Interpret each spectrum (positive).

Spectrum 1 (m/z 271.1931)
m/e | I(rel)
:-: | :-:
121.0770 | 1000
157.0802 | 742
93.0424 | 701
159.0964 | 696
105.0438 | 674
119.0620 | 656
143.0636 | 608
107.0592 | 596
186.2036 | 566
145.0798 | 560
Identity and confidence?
No formula scored well. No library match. RT 297 s.

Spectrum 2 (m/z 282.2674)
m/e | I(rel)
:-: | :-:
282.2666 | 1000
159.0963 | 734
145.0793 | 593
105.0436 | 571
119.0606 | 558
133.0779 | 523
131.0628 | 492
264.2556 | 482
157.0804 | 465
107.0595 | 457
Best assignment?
Neutral losses: H2O to 264.2556. No formula scored well. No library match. RT 298 s.

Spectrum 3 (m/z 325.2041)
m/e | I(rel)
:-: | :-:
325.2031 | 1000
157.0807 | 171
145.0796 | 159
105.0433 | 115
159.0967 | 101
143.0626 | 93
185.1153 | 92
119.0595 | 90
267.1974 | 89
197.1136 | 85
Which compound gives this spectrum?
No formula scored well. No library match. RT 306 s.

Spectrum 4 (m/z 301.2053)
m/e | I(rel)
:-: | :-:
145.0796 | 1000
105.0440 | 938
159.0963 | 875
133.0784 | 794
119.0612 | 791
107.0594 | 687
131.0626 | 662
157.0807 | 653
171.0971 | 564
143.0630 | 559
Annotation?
No formula scored well. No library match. RT 313 s.

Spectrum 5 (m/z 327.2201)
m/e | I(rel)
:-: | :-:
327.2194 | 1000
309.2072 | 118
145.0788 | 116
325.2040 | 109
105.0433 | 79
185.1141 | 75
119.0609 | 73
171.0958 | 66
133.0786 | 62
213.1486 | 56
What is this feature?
Fragments with one fitting formula: 119.0609 C7H7N2+. No formula scored well. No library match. RT 320 s.

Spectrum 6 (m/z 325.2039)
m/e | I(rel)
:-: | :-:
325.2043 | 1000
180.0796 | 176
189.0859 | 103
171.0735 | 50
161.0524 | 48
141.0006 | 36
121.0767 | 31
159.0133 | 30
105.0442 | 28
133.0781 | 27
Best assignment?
Fragments with one fitting formula: 105.0442 C6H5N2+. No formula scored well. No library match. RT 335 s.

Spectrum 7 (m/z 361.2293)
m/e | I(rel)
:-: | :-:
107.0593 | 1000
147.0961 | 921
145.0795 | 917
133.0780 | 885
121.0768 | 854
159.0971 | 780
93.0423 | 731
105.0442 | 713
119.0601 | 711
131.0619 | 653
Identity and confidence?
Fragments with one fitting formula: 119.0601 C7H7N2+, 105.0442 C6H5N2+. No formula scored well. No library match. RT 349 s.

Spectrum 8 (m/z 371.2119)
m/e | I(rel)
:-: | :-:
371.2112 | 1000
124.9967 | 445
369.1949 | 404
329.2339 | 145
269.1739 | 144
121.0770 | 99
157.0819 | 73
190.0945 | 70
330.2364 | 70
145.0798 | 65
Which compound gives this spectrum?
No formula scored well. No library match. RT 352 s.

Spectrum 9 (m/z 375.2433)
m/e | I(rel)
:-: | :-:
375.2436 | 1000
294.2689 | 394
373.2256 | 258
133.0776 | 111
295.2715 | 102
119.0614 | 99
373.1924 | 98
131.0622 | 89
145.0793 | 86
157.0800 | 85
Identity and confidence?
No formula scored well. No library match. RT 355 s.

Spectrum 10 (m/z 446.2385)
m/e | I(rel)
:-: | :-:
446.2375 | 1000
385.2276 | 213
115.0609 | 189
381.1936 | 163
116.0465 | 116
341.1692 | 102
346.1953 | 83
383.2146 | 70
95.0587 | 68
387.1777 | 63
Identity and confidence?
No formula scored well. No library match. RT 356 s.

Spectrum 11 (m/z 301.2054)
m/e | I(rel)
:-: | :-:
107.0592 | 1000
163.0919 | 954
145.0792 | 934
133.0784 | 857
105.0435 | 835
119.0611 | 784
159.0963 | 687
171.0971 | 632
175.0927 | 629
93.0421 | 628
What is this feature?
No formula scored well. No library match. RT 359 s.

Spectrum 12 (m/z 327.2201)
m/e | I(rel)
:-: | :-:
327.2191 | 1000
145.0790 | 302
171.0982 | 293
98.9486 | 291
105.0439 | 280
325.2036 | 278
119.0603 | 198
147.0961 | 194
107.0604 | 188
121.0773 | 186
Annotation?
Fragments with one fitting formula: 119.0603 C7H7N2+, 107.0604 C6H7N2+. No formula scored well. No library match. RT 372 s.

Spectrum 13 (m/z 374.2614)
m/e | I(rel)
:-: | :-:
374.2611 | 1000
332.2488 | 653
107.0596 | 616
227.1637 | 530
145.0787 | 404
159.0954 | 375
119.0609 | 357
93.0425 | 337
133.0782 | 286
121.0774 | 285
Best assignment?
Fragments with one fitting formula: 119.0609 C7H7N2+. No formula scored well. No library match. RT 378 s.

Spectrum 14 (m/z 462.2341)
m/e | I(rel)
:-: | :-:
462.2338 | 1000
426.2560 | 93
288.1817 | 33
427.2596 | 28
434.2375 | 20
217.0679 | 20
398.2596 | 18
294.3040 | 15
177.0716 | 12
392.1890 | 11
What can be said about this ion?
Neutral losses: CO to 434.2375, HCl to 426.2560. No formula scored well. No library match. RT 380 s.

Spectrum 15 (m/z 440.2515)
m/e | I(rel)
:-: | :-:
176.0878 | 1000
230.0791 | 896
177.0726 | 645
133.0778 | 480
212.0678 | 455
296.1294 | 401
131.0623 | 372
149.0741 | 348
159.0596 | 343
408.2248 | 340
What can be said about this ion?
Neutral losses: CH4O to 408.2248. No formula scored well. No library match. RT 382 s.

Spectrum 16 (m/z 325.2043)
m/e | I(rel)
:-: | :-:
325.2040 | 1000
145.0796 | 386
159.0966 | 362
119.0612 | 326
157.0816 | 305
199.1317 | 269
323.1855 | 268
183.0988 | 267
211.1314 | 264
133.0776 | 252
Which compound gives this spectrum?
No formula scored well. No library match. RT 385 s.

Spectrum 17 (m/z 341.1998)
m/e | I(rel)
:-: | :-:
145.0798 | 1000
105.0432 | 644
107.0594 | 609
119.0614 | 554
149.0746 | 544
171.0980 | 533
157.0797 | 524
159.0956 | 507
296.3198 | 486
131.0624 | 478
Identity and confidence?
No formula scored well. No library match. RT 387 s.

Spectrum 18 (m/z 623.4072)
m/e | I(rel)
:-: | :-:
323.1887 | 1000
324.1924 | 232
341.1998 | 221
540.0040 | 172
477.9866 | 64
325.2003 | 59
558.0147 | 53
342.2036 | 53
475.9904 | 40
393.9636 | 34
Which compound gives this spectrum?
Tentative formulas, best first: C37H55N2O6+ (score 0.16, explains 54%). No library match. RT 391 s.

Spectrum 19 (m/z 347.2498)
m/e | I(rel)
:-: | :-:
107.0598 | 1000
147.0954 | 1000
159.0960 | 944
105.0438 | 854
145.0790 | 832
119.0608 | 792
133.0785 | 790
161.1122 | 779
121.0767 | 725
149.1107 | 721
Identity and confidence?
Fragments with one fitting formula: 119.0608 C7H7N2+. No formula scored well. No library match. RT 393 s.

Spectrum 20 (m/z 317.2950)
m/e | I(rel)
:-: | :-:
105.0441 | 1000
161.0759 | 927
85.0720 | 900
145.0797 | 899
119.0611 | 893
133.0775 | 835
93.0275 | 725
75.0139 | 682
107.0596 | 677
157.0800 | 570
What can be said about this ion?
No formula scored well. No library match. RT 396 s.

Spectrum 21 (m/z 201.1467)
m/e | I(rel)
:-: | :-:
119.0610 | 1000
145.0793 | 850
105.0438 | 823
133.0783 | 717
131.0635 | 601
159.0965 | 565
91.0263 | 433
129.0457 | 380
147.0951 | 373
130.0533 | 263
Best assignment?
No formula scored well. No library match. RT 414 s.

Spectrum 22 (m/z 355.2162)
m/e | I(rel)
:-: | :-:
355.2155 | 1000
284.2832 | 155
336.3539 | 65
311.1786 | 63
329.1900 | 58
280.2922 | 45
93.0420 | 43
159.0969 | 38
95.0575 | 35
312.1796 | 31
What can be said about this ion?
No formula scored well. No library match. RT 421 s.

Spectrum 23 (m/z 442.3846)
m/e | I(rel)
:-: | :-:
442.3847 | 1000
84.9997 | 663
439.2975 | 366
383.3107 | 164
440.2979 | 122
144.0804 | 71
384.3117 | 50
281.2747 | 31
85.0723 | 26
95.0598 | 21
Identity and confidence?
Neutral losses: C3H9N to 383.3107. Fragments with one fitting formula: 144.0804 C10H10N+. No formula scored well. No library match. RT 424 s.

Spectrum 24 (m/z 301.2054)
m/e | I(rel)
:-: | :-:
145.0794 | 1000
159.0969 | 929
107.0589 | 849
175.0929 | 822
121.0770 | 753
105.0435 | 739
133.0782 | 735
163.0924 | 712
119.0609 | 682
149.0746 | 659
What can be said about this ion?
No formula scored well. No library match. RT 428 s.

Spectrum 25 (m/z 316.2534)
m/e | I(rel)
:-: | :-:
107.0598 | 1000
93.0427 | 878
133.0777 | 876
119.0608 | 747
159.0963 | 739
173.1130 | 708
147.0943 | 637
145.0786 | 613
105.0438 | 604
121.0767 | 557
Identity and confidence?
Fragments with one fitting formula: 107.0598 C6H7N2+. No formula scored well. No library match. RT 437 s.

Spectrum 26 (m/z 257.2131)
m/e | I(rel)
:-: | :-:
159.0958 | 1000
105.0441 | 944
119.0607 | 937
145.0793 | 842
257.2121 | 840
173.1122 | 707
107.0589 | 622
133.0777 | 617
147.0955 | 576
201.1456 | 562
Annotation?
No formula scored well. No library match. RT 437 s.

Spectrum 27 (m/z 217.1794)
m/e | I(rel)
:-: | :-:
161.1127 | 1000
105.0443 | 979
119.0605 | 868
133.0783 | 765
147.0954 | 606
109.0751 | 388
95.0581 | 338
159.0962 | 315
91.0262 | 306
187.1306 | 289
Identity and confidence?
No formula scored well. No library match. RT 445 s.

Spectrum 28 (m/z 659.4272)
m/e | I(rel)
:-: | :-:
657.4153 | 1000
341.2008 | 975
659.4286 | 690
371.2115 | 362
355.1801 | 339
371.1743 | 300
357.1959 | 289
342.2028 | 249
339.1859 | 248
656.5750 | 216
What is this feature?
No formula scored well. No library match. RT 505 s.

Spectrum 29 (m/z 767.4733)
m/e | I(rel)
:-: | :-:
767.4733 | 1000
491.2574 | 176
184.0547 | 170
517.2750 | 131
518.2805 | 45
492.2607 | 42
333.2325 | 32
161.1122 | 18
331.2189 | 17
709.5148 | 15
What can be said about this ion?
No formula scored well. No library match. RT 512 s.

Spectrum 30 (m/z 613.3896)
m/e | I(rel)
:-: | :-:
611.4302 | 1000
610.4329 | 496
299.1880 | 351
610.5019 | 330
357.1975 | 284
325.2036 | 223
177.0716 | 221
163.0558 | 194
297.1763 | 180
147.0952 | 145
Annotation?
No formula scored well. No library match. RT 520 s.

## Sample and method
Organism or sample type: Sarcophyton glaucum
Instrument: maXis
Setting: Short Drop-Off, outer slope
Latitude and longitude as deposited: 7.26 N, 134.52 E
Material: soft coral crude extract
Extract: dichloromethane-methanol (1:1)
Strain: S. glaucum clade D
Method: C18 reverse phase, ESI positive, maXis
Project: Sarcophyton coral samples from Palau
